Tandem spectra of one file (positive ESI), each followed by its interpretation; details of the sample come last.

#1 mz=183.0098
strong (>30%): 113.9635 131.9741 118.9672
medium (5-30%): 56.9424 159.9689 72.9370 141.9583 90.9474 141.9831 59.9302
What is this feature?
Likely inorganic or metal-containing ion. Observed at 356 s.

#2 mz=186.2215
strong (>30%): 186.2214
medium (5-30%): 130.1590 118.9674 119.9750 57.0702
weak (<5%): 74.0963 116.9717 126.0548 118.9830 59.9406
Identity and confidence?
Ion formula C12H28N+; adduct and structure open. Observed at 356 s.

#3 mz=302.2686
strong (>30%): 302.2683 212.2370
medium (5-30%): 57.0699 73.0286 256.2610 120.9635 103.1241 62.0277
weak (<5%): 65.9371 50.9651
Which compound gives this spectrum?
Ion formula C17H36NO3+; adduct and structure open. This scan alone may not settle the call. Observed at 356 s.
Ranked candidates: 3-[5-(nonylamino)pentoxy]propanoic acid, CCCCCCCCCNCCCCCOCCC(=O)O as [M+H]+ 9%; 2-tetradecyloxirane-2-carboxylic acid, CCCCCCCCCCCCCCC1(C(=O)O)CO1 as [M+NH4]+ 5%; 3-[2-(dodecylamino)ethoxy]propanoic acid, CCCCCCCCCCCCNCCOCCC(=O)O as [M+H]+ 3%; other 83%
Annotated peaks: m/z 57.0699 C4H9+; m/z 73.0286 C3H5O2+; m/z 212.2370 C14H30N+ (C3H6O3 lost); m/z 302.2683 C17H36NO3+ (precursor)

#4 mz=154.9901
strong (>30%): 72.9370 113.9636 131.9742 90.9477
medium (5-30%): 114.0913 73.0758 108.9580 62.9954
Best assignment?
Likely inorganic or metal-containing ion. Observed at 357 s.

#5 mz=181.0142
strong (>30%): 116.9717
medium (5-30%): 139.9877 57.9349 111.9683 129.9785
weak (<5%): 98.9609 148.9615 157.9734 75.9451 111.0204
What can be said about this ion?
Likely inorganic or metal-containing ion. Observed at 358 s.

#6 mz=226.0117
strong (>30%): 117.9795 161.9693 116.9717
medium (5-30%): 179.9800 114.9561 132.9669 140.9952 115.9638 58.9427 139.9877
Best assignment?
Likely inorganic or metal-containing ion. Observed at 359 s.

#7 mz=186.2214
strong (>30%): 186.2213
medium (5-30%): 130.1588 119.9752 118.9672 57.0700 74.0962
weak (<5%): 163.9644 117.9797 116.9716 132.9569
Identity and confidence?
Ion formula C12H28N+; adduct and structure open. Observed at 360 s.

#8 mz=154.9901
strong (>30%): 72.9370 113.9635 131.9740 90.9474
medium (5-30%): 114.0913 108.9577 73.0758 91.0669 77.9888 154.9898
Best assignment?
Likely inorganic or metal-containing ion. Observed at 361 s.

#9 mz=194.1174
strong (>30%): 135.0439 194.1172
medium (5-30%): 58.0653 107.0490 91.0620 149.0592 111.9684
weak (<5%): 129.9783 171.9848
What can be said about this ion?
[M]+ of C11H16NO2; best candidate, uncertain: (4-carboxyphenyl)methyl-trimethylazanium, C[N+](C)(C)Cc1ccc(C(=O)O)cc1. Observed at 361 s.
Ranked candidates for C11H16NO2 [M]+: (4-carboxyphenyl)methyl-trimethylazanium, C[N+](C)(C)Cc1ccc(C(=O)O)cc1 58%; (3-carboxyphenyl)methyl-trimethylazanium, C[N+](C)(C)Cc1cccc(C(=O)O)c1 6%; other 36%
Annotated peaks: m/z 58.0653 C3H8N+; m/z 107.0490 C7H7O+ (C4H9NO lost); m/z 135.0439 C8H7O2+ (C3H9N lost); m/z 149.0592 C9H9O2+ (C2H7N lost); m/z 194.1172 C11H16NO2+ (precursor)

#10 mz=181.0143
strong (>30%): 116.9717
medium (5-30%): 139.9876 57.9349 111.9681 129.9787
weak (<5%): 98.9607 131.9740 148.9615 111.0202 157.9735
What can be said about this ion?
Likely inorganic or metal-containing ion. Observed at 362 s.

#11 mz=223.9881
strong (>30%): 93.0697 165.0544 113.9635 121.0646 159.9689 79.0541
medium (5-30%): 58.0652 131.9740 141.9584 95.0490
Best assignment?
Likely inorganic or metal-containing ion. This scan alone may not settle the call. Observed at 362 s.

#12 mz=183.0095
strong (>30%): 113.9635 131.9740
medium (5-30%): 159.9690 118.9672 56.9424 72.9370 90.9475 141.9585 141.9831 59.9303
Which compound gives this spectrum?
Likely inorganic or metal-containing ion. Observed at 362 s.

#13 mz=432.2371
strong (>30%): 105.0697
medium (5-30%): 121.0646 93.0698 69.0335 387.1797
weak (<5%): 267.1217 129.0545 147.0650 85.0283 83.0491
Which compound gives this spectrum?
Tentative composition C24H34NO6+. Observed at 362 s.
Annotated peaks: m/z 69.0335 C4H5O+; m/z 93.0698 C7H9+; m/z 105.0697 C8H9+; m/z 121.0646 C8H9O+; m/z 129.0545 C6H9O3+; m/z 147.0650 C6H11O4+; m/z 267.1217 C14H19O5+; m/z 387.1797 C22H27O6+ (C2H7N lost)

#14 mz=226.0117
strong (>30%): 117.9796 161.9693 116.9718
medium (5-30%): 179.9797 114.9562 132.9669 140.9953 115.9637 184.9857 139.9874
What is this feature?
Likely inorganic or metal-containing ion. Observed at 363 s.

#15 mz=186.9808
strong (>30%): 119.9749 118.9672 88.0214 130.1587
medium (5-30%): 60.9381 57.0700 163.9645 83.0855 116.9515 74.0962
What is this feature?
Likely inorganic or metal-containing ion. Observed at 364 s.

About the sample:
Acquired on: Q Exactive
Run type: blank
Study: BAAT knockout mouse metabolome
MassIVE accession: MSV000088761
